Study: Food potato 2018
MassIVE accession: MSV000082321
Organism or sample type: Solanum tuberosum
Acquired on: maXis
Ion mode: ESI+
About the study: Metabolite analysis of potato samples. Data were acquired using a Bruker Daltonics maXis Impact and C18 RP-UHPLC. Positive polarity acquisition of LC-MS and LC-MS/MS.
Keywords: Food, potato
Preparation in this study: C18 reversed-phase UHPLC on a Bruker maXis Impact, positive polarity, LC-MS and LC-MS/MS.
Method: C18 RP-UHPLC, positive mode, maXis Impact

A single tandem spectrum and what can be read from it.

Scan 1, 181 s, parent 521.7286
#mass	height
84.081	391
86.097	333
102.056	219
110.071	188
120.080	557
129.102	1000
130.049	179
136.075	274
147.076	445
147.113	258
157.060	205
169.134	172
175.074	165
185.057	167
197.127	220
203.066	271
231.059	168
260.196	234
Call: By mass alone: 169.134 C9H17N2O+, 157.060 C6H9N2O3+, 130.049 C5H8NO3+, 86.097 C5H12N+, 84.081 C5H10N+. Possible markers: 86.097 (leucine or isoleucine immonium), 84.081 (lysine or pipecolate immonium).
